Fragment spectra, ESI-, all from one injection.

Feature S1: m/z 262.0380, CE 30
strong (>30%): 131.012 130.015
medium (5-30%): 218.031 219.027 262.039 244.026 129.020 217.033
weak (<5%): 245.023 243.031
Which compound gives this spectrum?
Reads as metal adduct ion. Estimated probability 0.60. Retention 538 s.

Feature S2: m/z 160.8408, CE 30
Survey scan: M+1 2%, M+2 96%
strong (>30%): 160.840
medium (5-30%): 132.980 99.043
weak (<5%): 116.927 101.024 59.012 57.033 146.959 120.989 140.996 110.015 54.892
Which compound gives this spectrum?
Reads as inorganic or metal-containing ion. This scan alone may not settle the call. Estimated probability 0.78. Retention 538 s.

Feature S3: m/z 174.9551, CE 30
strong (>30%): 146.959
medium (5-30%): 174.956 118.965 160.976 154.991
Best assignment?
Probably not a sample metabolite as such: calcium adduct ion, CaC3H3O6-. This scan alone may not settle the call. Estimated probability 0.84. Retention 539 s.

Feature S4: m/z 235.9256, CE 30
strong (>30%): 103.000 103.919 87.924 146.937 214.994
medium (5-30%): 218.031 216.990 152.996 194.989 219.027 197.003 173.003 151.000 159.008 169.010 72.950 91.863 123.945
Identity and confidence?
Reads as inorganic or metal-containing ion. This scan alone may not settle the call. Estimated probability 0.78. Retention 540 s.

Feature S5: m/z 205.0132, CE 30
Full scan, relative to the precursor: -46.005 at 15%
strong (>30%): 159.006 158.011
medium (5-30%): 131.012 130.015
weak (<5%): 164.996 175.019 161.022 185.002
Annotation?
Ranked ion formulas (unconfirmed): C5H6ClN4O3- 0.79. Losses from the precursor: CH2O2 to 159.006, C2H2O3 to 131.012. Retention 542 s.

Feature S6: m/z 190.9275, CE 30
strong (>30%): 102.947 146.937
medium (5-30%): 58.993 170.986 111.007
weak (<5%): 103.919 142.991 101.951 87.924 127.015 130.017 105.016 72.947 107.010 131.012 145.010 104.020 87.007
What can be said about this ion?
Reads as inorganic or metal-containing ion. Estimated probability 0.80. Retention 543 s.

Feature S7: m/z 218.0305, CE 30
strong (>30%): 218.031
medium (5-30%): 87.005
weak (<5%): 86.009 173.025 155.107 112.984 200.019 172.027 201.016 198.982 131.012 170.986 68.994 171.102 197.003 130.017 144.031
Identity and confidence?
Losses from the precursor: H2O to 200.019. Retention 543 s.

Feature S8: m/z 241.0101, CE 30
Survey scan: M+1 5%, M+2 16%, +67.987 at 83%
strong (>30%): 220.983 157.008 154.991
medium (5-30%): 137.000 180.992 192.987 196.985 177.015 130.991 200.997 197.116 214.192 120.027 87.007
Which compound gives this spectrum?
Ion formula probably C6H4F7O2-. Retention 547 s.

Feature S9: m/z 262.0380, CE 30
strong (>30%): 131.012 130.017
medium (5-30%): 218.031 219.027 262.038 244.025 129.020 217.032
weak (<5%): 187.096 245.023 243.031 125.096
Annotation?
Reads as metal adduct ion. Estimated probability 0.60. Retention 548 s.

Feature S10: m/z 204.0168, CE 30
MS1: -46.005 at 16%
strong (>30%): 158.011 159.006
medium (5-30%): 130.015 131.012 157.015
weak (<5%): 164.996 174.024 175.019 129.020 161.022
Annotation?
Losses from the precursor: CH2O2 to 158.011, C2H2O3 to 130.015. Retention 548 s.

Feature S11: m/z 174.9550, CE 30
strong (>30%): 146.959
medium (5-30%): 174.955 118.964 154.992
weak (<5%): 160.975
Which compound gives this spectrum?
Probably not a sample metabolite as such: calcium adduct ion, CaC3H3O6-. This scan alone may not settle the call. Estimated probability 0.83. Retention 549 s.

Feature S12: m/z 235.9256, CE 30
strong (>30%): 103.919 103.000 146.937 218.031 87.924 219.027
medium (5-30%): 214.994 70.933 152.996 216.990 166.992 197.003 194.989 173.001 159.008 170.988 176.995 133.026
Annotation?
Reads as inorganic or metal-containing ion. This scan alone may not settle the call. Estimated probability 0.78. Retention 551 s.

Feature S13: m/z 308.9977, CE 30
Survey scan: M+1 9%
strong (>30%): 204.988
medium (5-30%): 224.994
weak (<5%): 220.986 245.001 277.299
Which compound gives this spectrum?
C7H5F7NaO4-; most likely C6H5F7O2 as [M-H+HCOONa]-. No structure assigned. This ion alone may not settle the call. Estimated probability 0.85. Retention 552 s.
Fragment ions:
224.994 = C6H3F5NaO2- (loss of CH2F2O2)
220.986 = C5H2F5O4- (loss of C2H3F2Na)

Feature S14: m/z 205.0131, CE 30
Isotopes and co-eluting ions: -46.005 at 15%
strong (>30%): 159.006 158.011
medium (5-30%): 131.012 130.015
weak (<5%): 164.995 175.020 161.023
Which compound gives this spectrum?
Ranked ion formulas (unconfirmed): C5H6ClN4O3- 0.80. Losses from the precursor: CH2O2 to 159.006, C2H2O3 to 131.012. Retention 553 s.

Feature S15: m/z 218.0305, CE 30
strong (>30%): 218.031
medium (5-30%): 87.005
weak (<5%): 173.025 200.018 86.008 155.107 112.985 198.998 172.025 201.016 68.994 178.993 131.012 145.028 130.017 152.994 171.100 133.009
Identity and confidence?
Losses from the precursor: H2O to 200.018. Retention 554 s.

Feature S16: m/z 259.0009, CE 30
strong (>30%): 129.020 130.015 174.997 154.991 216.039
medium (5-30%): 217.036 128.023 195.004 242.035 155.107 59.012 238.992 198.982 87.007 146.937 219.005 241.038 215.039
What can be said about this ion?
Losses from the precursor: HF to 238.992. Retention 556 s.

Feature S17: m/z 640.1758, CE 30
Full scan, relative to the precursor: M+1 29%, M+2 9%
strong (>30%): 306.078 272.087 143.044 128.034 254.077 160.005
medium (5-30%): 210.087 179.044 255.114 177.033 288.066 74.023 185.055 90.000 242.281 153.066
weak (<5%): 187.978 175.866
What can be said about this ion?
No annotation. Retention 556 s.

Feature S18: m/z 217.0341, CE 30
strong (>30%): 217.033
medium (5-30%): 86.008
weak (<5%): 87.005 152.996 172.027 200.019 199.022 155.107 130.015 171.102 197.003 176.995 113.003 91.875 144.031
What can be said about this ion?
Losses from the precursor: H2O to 199.022. Retention 558 s.

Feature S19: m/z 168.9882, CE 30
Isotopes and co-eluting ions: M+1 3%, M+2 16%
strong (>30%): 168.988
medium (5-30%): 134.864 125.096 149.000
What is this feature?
Reads as inorganic or metal-containing ion. This scan alone may not settle the call. Estimated probability 0.78. Retention 558 s.

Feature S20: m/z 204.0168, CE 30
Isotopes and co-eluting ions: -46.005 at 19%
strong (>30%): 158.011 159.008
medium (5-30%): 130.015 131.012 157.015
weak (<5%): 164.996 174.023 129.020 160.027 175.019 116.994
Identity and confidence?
Losses from the precursor: CH2O2 to 158.011, C2H2O3 to 130.015. Retention 559 s.

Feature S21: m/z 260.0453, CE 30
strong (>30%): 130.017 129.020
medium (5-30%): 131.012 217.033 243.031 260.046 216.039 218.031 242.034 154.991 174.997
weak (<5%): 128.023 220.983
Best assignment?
Unassigned. Retention 560 s.

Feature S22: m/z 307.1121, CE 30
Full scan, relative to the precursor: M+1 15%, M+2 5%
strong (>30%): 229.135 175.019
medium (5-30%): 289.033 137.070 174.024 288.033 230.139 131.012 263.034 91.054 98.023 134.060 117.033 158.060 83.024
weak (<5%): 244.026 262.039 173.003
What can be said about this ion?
The ion is C15H19N2O3S-. Retention 561 s.

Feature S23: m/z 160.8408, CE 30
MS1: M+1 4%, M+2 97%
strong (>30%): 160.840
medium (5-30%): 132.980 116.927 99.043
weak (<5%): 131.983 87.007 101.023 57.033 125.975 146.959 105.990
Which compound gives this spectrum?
Reads as inorganic or metal-containing ion. This scan alone may not settle the call. Estimated probability 0.78. Retention 562 s.

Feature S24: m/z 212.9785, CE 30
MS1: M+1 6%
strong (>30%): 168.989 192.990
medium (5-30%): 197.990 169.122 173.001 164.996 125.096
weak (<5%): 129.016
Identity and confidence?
PFBA, O=C(O)C(F)(F)C(F)(F)C(F)(F)F; C4HF7O2, [M-H]-. No standard was run. Retention 562 s.

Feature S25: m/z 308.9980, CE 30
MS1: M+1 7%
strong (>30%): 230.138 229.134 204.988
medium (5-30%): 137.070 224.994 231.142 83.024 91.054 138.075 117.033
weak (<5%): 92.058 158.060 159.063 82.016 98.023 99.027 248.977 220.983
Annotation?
Ion formula probably C7H5F7NaO4-. This ion alone may not settle the call. Some main peaks are unassigned, so the spectrum may be mixed. Retention 563 s.

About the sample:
Sample origin: Homo sapiens
Instrument: Agilent 6545 QTOF
Extract: 80% methanol
Genotype: control (empty vector)
Material: breast cancer cells
Strain: MDA-MB-231
Sample: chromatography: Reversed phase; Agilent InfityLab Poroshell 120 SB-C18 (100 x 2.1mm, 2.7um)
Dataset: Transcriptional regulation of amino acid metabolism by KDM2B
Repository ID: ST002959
